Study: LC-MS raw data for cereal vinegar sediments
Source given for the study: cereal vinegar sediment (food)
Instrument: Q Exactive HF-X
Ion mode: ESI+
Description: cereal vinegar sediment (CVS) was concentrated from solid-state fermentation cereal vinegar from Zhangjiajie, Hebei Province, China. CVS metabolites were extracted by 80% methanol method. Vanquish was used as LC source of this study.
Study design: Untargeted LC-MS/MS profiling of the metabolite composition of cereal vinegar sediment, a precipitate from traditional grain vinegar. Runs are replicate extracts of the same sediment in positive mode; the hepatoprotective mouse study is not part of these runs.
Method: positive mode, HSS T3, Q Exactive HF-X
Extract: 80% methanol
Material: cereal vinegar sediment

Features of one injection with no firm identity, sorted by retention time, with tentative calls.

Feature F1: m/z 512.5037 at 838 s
57.0706 / 4
60.0452 / 19 C2H6NO+
67.0549 / 4
69.0705 / 3
73.0292 / 6 C3H5O2+
81.0707 / 7 C6H9+
83.0863 / 4 C6H11+
89.0604 / 5
95.0861 / 8 C7H11+
97.1017 / 4
109.1016 / 6 C8H13+
123.1171 / 3
133.0863 / 3
138.0555 / 6
142.0268 / 100
168.0660 / 4
186.0768 / 4
204.0872 / 9
228.2324 / 7 C14H30NO+
238.2529 / 5
242.2485 / 12 C15H32NO+
252.2688 / 13 C17H34N+
256.2640 / 14 C16H34NO+
266.2856 / 7 C18H36N+
270.2797 / 20 C17H36NO+
284.2957 / 12 C18H38NO+
311.2954 / 4
368.3521 / 24
476.4827 / 4
494.4943 / 51 C32H64NO2+ (H2O lost)
Best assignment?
Composition C32H66NO3+; not identified further. Class: Sphingolipids.

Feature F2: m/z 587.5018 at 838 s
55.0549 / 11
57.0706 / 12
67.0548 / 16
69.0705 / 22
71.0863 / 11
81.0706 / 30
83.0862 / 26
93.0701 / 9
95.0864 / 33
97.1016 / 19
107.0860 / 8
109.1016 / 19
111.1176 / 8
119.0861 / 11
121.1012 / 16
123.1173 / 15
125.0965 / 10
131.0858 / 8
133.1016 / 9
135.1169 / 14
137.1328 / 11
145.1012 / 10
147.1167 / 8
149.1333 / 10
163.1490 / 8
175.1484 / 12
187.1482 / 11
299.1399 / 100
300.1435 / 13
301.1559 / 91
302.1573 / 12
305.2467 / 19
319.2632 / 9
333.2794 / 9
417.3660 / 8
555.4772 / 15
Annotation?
Precursor loses CH4O to 555.4772. Small ions: 163.1490 C12H19+, 149.1333 C11H17+, 137.1328 C10H17+, 135.1169 C10H15+, 133.1016 C10H13+, 131.0858 C10H11+, 125.0965 C8H13O+, 123.1173 C9H15+, 121.1012 C9H13+, 119.0861 C9H11+, 111.1176 C8H15+, 109.1016 C8H13+, 107.0860 C8H11+, 97.1016 C7H13+, 95.0864 C7H11+, 93.0701 C7H9+, 83.0862 C6H11+, 81.0706 C6H9+, 71.0863 C5H11+, 69.0705 C5H9+, 67.0548 C5H7+, 57.0706 C4H9+, 55.0549 C4H7+.

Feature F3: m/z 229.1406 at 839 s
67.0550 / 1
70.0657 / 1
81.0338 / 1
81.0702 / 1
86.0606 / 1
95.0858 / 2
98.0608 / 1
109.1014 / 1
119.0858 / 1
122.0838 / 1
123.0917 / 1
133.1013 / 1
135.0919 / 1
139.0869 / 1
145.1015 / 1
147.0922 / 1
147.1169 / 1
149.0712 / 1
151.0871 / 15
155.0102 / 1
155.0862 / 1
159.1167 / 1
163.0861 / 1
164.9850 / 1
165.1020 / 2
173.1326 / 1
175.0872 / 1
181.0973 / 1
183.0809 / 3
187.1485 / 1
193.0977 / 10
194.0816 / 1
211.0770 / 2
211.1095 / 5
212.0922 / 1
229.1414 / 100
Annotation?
Small ions: 135.0919 C8H11N2+.

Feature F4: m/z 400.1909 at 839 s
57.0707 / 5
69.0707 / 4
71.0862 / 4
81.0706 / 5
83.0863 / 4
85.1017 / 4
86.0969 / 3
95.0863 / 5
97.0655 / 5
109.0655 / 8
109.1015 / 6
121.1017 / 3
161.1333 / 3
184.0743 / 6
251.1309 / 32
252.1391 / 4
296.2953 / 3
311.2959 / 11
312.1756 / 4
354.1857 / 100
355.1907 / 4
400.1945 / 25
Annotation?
Candidate ion formulas, none certain: C26H26NO3+, score 0.89. Top candidate: [M+H]+ of C26H25NO3. If C26H26NO3+: peaks explained: 354.1857 C25H24NO+, 109.1015 C8H13+, 109.0655 C7H9O+, 97.0655 C6H9O+, 95.0863 C7H11+, 81.0706 C6H9+, 69.0707 C5H9+, 57.0707 C4H9+.

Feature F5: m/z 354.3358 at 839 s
57.0708 / 17 C4H9+
59.0500 / 17 C3H7O+
69.0707 / 19 C5H9+
73.0474 / 25
81.0706 / 51 C6H9+
83.0862 / 21 C6H11+
91.0583 / 16
93.0707 / 17 C7H9+
95.0862 / 31 C7H11+
97.1016 / 17 C7H13+
103.0760 / 100 C5H11O2+
105.0705 / 18 C8H9+
107.0861 / 22 C8H11+
109.1019 / 23 C8H13+
119.0859 / 14 C9H11+
121.1015 / 18 C9H13+
131.0859 / 14 C10H11+
133.1014 / 21 C10H13+
135.1170 / 18 C10H15+
145.1018 / 42 C11H13+
147.1172 / 38 C11H15+
149.1324 / 14 C11H17+
159.1172 / 62 C12H15+ (C10H29NO2 lost)
161.1329 / 28 C12H17+ (C10H27NO2 lost)
173.1329 / 25 C13H17+ (C9H27NO2 lost)
185.1333 / 14
193.1231 / 35
199.1485 / 21
213.1634 / 25
227.1792 / 15
245.1541 / 17
258.8642 / 28
285.0100 / 24
308.9018 / 36
309.2578 / 14
337.2524 / 16
What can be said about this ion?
Best ion formula, uncertain: C22H44NO2+. A better scan would help confirm this.

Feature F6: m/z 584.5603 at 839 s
57.0707 / 11 C4H9+
60.0452 / 33 C2H6NO+
67.0550 / 9 C5H7+
69.0707 / 11 C5H9+
81.0707 / 20 C6H9+
83.0863 / 12 C6H11+
89.0603 / 31
93.0706 / 9 C7H9+
95.0862 / 25 C7H11+
97.1020 / 9 C7H13+
107.0861 / 15 C8H11+
109.1017 / 18 C8H13+
119.0862 / 17 C9H11+
121.1015 / 12 C9H13+
123.1168 / 10 C9H15+
133.0864 / 23
133.1012 / 14 C10H13+
135.1176 / 9 C10H15+
145.1016 / 17 C11H13+
157.1014 / 12 C12H13+
159.1174 / 11 C12H15+
171.1173 / 9 C13H15+
173.1328 / 12 C13H17+
175.1485 / 9 C13H19+
197.1330 / 10
209.1329 / 10
255.1751 / 10
262.2534 / 10 C18H32N+
268.2636 / 18
280.3007 / 46 C19H38N+
298.3114 / 78 C19H40NO+
299.1400 / 30
316.3214 / 9 C19H42NO2+
340.3216 / 15 C21H42NO2+
548.5413 / 47 C36H70NO2+ (2 H2O lost)
566.5522 / 100 C36H72NO3+ (H2O lost)
What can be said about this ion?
Ion C36H74NO4+, likely [M+H]+ of C36H73NO4; structure open.

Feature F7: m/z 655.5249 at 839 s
55.0552 / 4 C4H7+
57.0709 / 6 C4H9+
60.0452 / 32 C2H6NO+
67.0552 / 5 C5H7+
69.0709 / 8 C5H9+
71.0865 / 6 C5H11+
81.0708 / 13 C6H9+
83.0863 / 13 C6H11+
88.0403 / 5 C3H6NO2+
95.0861 / 13 C7H11+
97.1016 / 13 C7H13+
106.0504 / 54 C3H8NO3+
107.0866 / 4 C8H11+
109.1021 / 9 C8H13+
111.1176 / 5 C8H15+
121.1020 / 6 C9H13+
123.1177 / 7 C9H15+
135.1176 / 10 C10H15+
137.1332 / 6 C10H17+
145.0611 / 100 C5H9N2O3+
149.1334 / 5 C11H17+
163.0723 / 7 C5H11N2O4+
163.1488 / 5 C12H19+
233.2263 / 14
251.2375 / 75 C17H31O+
262.2548 / 8 C18H32N+
264.2691 / 5 C18H34N+
280.2639 / 50 C18H34NO+
298.2764 / 9
308.2598 / 29 C19H34NO2+
312.2565 / 5
319.2258 / 6
326.2705 / 13 C19H36NO3+
355.2649 / 7 C24H35O2+
395.2921 / 34 C22H39N2O4+
413.3035 / 20 C22H41N2O5+
What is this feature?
Ion C37H71N2O7+, likely [M+H]+ of C37H70N2O7; structure open.
Candidates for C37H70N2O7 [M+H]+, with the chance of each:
- CC(C)CCCCCCCCCCCC(=O)OC(CCCCCCCCCCCC(C)C)CC(=O)NCC(=O)NC(CO)C(=O)O, p=0.30
- NAGlySer 15:0/17:0, CCCCCCCCCCCCCCC(=O)OC(CCCCCCCC)CCCCCCCC(=O)NCC(=O)NC(CO)C(=O)O, p=0.03
- other, p=0.67

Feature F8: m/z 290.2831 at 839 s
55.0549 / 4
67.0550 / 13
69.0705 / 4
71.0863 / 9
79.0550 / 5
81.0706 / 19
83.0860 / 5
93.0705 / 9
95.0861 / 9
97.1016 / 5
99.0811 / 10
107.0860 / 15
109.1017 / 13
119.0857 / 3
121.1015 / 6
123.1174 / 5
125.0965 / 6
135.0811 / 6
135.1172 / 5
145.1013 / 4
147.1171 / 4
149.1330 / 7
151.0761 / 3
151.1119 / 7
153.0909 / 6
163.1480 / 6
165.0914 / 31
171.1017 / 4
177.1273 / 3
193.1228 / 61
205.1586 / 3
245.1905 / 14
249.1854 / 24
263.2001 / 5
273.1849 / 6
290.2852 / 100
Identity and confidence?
Small ions: 149.1330 C11H17+, 147.1171 C11H15+, 135.1172 C10H15+, 123.1174 C9H15+, 121.1015 C9H13+, 109.1017 C8H13+, 107.0860 C8H11+, 97.1016 C7H13+, 95.0861 C7H11+, 93.0705 C7H9+, 83.0860 C6H11+, 81.0706 C6H9+, 79.0550 C6H7+, 71.0863 C5H11+, 69.0705 C5H9+, 67.0550 C5H7+, 55.0549 C4H7+.

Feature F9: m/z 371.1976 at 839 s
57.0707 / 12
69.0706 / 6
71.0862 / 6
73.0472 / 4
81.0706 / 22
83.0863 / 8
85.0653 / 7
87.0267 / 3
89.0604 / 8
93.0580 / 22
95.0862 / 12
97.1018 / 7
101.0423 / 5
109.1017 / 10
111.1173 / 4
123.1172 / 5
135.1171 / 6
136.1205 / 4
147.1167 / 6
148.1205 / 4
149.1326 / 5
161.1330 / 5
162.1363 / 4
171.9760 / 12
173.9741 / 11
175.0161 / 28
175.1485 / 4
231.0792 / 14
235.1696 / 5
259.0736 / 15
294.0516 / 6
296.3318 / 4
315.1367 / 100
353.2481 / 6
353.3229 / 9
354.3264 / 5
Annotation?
Best ion formula, uncertain: C21H27N2O4+.

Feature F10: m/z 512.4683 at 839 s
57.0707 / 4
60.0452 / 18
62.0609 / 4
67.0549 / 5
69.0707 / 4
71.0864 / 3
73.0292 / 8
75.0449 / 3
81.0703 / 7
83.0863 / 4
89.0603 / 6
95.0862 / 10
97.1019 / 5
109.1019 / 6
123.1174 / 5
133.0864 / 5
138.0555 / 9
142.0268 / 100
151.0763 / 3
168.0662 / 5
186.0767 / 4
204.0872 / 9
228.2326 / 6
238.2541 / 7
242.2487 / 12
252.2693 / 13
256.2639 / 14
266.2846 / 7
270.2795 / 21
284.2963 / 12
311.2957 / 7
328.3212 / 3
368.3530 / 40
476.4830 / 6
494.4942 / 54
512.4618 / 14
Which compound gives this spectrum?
Best ion formula, uncertain: C31H62NO4+.

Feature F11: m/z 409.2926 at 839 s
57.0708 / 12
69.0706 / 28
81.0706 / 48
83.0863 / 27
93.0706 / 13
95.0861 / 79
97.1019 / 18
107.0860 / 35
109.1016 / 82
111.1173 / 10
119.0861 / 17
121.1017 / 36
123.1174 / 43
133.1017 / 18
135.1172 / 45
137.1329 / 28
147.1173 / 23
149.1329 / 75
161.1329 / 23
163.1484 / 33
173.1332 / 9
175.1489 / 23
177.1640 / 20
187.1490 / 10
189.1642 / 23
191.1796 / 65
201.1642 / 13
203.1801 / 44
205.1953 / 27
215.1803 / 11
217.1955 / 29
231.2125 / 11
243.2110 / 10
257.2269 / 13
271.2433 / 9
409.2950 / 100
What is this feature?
Candidate ion formulas, none certain: C22H42NaO5+, score 0.08. Small ions: 173.1332 C13H17+, 163.1484 C12H19+, 161.1329 C12H17+, 149.1329 C11H17+, 147.1173 C11H15+, 137.1329 C10H17+, 135.1172 C10H15+, 133.1017 C10H13+, 123.1174 C9H15+, 121.1017 C9H13+, 119.0861 C9H11+, 111.1173 C8H15+, 109.1016 C8H13+, 107.0860 C8H11+, 97.1019 C7H13+, 95.0861 C7H11+, 93.0706 C7H9+, 83.0863 C6H11+, 81.0706 C6H9+, 69.0706 C5H9+.

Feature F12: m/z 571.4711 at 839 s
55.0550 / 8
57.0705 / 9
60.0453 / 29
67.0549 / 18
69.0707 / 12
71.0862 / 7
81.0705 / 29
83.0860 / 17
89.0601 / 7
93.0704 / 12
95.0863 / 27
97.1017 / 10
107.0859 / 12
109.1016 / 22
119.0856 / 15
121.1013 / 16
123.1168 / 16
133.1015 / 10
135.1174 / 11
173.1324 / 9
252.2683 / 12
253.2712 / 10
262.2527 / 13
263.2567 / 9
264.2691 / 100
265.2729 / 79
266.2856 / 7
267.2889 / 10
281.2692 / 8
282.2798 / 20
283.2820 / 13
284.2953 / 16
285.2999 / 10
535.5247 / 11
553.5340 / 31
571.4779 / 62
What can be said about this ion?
Best ion formula, uncertain: C37H63O4+. The call may need more than this one scan. Much of the strong signal is not assigned to this ion.

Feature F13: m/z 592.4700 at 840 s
55.0551 / 7 C4H7+
57.0707 / 9 C4H9+
60.0452 / 25 C2H6NO+
67.0551 / 12 C5H7+
69.0706 / 17 C5H9+
71.0863 / 9 C5H11+
79.0549 / 7 C6H7+
81.0706 / 24 C6H9+
83.0863 / 18 C6H11+
85.1018 / 6 C6H13+
86.0971 / 9 C5H12N+
93.0704 / 10 C7H9+
95.0860 / 26 C7H11+
97.1019 / 16 C7H13+
104.1076 / 100 C5H14NO+
107.0861 / 10 C8H11+
109.1018 / 17 C8H13+
111.1175 / 6 C8H15+
121.1015 / 23 C9H13+
123.1172 / 7 C9H15+
135.1175 / 20 C10H15+
149.1326 / 10 C11H17+
161.1330 / 5 C12H17+
163.1481 / 7 C12H19+
184.0741 / 18 C5H15NO4P+
245.2262 / 15
247.2432 / 6 C18H31+
263.2366 / 5
264.2694 / 23 C18H34N+
282.2804 / 35 C18H36NO+
292.3011 / 14 C20H38N+
310.3115 / 6 C20H40NO+
328.3217 / 13 C20H42NO2+
532.2437 / 5
574.5541 / 10
592.4707 / 15 C32H67NO6P+ (precursor)
Annotation?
Probably CerP 32:0;O2, C32H66NO6P, as [M+H]+.

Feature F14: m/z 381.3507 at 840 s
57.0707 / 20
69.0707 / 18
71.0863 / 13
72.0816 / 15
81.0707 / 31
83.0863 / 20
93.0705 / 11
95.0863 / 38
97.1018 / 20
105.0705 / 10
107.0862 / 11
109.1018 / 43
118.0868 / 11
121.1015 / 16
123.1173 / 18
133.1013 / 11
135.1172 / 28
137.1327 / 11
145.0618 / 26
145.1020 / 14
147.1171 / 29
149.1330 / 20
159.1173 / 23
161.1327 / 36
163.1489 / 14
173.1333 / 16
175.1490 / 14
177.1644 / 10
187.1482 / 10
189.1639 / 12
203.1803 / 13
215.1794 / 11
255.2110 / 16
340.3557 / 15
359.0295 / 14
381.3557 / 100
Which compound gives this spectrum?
Small ions: 173.1333 C13H17+, 163.1489 C12H19+, 161.1327 C12H17+, 159.1173 C12H15+, 149.1330 C11H17+, 147.1171 C11H15+, 145.1020 C11H13+, 145.0618 C5H9N2O3+, 137.1327 C10H17+, 135.1172 C10H15+, 133.1013 C10H13+, 123.1173 C9H15+, 121.1015 C9H13+, 118.0868 C5H12NO2+, 109.1018 C8H13+, 107.0862 C8H11+, 105.0705 C8H9+, 97.1018 C7H13+, 95.0863 C7H11+, 93.0705 C7H9+, 83.0863 C6H11+, 81.0707 C6H9+, 72.0816 C4H10N+, 71.0863 C5H11+.

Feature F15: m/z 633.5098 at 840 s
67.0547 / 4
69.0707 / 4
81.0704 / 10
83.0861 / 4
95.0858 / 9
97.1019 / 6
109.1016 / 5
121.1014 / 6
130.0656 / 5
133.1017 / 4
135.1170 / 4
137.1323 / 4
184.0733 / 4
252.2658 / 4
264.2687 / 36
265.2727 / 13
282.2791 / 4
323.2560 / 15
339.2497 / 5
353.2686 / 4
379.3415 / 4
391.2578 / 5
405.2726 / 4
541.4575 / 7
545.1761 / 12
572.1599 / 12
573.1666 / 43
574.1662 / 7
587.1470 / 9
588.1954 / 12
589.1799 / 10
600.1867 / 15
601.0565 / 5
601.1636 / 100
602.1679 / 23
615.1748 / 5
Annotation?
Small ions: 130.0656 C9H8N+, 121.1014 C9H13+, 109.1016 C8H13+, 97.1019 C7H13+, 95.0858 C7H11+, 81.0704 C6H9+.

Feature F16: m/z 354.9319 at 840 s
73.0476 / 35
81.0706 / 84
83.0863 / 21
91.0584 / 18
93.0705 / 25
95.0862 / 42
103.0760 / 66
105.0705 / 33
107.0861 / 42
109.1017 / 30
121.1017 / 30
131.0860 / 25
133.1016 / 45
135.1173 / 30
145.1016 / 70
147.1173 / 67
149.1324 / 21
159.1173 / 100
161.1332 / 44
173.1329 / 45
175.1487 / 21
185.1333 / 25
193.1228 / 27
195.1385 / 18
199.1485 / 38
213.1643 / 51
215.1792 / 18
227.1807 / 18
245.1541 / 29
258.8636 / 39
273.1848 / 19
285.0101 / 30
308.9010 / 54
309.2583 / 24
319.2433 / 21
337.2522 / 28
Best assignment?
Small ions: 147.1173 C11H15+, 145.1016 C11H13+, 135.1173 C10H15+, 133.1016 C10H13+, 131.0860 C10H11+, 121.1017 C9H13+, 109.1017 C8H13+, 107.0861 C8H11+, 105.0705 C8H9+, 103.0760 C5H11O2+, 95.0862 C7H11+, 93.0705 C7H9+, 83.0863 C6H11+, 81.0706 C6H9+.
